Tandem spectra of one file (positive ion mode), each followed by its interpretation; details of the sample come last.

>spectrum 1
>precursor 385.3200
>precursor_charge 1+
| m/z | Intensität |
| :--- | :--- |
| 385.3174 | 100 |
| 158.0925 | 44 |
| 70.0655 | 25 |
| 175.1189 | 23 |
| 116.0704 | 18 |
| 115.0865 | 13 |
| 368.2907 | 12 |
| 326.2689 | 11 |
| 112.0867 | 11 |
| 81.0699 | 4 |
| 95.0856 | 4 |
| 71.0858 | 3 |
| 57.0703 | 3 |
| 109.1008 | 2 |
Small ions: 158.0925 C6H12N3O2+, 116.0704 C5H10NO2+, 115.0865 C5H11N2O+, 112.0867 C5H10N3+, 109.1008 C8H13+, 95.0856 C7H11+, 81.0699 C6H9+, 71.0858 C5H11+, 70.0655 C4H8N+, 57.0703 C4H9+. Often a marker: 70.0655 (proline immonium); isomers are possible. Formula: undetermined. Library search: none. Eluted at 320 s.

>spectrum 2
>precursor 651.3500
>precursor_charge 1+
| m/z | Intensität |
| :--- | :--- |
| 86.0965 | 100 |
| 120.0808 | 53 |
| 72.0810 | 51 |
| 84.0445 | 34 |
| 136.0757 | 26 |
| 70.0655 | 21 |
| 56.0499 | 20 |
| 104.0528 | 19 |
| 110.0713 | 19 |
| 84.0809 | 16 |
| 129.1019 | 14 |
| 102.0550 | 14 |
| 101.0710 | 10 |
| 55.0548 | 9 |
Small ions: 136.0757 C8H10NO+, 120.0808 C8H10N+, 110.0713 C5H8N3+, 102.0550 C4H8NO2+, 101.0710 C4H9N2O+, 86.0965 C5H12N+, 84.0809 C5H10N+, 84.0445 C4H6NO+, 72.0810 C4H10N+, 70.0655 C4H8N+, 56.0499 C3H6N+, 55.0548 C4H7+. Often a marker: 136.0757 (tyrosine immonium), 120.0808 (phenylalanine immonium), 110.0713 (histidine immonium); isomers are possible. Formula: undetermined. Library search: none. Eluted at 321 s.

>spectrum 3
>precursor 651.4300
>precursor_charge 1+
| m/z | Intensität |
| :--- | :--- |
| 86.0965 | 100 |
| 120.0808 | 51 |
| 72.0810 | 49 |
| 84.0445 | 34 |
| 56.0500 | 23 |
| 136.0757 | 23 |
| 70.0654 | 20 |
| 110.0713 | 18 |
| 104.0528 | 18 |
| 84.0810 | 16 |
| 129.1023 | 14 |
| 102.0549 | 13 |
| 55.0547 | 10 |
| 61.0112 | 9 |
Small ions: 136.0757 C8H10NO+, 120.0808 C8H10N+, 110.0713 C5H8N3+, 102.0549 C4H8NO2+, 86.0965 C5H12N+, 84.0810 C5H10N+, 84.0445 C4H6NO+, 72.0810 C4H10N+, 70.0654 C4H8N+, 56.0500 C3H6N+, 55.0547 C4H7+. Often a marker: 136.0757 (tyrosine immonium), 120.0808 (phenylalanine immonium), 110.0713 (histidine immonium); isomers are possible. Formula: undetermined. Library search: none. Eluted at 322 s.

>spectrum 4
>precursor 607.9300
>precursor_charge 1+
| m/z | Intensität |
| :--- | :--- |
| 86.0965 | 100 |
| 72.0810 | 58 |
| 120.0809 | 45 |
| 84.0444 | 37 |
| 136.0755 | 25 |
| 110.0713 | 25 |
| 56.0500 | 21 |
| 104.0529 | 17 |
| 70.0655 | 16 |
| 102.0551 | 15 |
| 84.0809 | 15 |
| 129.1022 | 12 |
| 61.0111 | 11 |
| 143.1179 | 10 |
Small ions: 143.1179 C7H15N2O+, 136.0755 C8H10NO+, 120.0809 C8H10N+, 110.0713 C5H8N3+, 102.0551 C4H8NO2+, 86.0965 C5H12N+, 84.0809 C5H10N+, 84.0444 C4H6NO+, 72.0810 C4H10N+, 70.0655 C4H8N+, 56.0500 C3H6N+. Often a marker: 136.0755 (tyrosine immonium), 120.0809 (phenylalanine immonium), 110.0713 (histidine immonium); isomers are possible. Formula: undetermined. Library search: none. Eluted at 323 s.

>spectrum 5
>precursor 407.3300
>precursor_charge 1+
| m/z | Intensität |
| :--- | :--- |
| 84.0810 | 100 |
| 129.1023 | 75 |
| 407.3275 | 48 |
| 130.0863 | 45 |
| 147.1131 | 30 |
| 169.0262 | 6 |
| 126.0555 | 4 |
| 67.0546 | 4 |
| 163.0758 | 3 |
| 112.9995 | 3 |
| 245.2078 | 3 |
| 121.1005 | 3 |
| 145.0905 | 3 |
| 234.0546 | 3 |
Small ions: 147.1131 C6H15N2O2+, 130.0863 C6H12NO2+, 84.0810 C5H10N+. Often a marker: 84.0810 (lysine or pipecolate immonium); isomers are possible. Formula: undetermined. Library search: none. Eluted at 324 s.

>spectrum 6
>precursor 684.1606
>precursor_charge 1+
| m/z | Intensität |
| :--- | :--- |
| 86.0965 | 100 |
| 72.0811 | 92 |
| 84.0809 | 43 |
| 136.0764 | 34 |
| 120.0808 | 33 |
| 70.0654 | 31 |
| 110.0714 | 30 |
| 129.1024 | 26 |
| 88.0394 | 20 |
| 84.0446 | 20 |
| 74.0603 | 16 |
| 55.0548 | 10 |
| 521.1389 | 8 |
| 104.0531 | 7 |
Small ions: 136.0764 C8H10NO+, 120.0808 C8H10N+, 110.0714 C5H8N3+, 88.0394 C3H6NO2+, 86.0965 C5H12N+, 84.0809 C5H10N+, 84.0446 C4H6NO+, 74.0603 C3H8NO+, 72.0811 C4H10N+, 70.0654 C4H8N+, 55.0548 C4H7+. Often a marker: 136.0764 (tyrosine immonium), 120.0808 (phenylalanine immonium), 110.0714 (histidine immonium); isomers are possible. Formula: undetermined. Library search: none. Eluted at 325 s.

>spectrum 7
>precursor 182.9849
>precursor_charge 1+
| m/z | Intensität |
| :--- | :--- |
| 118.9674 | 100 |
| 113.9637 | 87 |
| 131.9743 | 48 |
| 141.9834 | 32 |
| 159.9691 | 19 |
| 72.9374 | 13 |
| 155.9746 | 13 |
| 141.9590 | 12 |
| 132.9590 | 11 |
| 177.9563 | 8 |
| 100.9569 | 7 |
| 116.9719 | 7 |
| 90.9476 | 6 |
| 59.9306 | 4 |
Reads as inorganic or metal-containing ion. Eluted at 328 s.

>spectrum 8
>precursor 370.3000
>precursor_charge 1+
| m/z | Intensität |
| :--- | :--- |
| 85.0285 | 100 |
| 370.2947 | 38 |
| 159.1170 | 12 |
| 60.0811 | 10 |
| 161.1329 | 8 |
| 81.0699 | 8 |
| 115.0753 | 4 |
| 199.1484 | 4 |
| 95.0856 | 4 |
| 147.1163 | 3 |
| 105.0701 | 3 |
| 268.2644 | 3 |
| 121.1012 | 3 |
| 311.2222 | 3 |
Small ions: 161.1329 C12H17+, 159.1170 C12H15+, 85.0285 C4H5O2+, 81.0699 C6H9+, 60.0811 C3H10N+. Often a marker: 85.0285 (the acylcarnitine marker); isomers are possible. Formula: undetermined. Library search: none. Eluted at 328 s.

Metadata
Sample origin: Mus musculus
Instrument: Q Exactive
Extract: methanol-water (1:1)
Method: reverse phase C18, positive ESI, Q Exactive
Dataset: ABX 3D Mouse Plates 1-16
Tags: 3DMouse
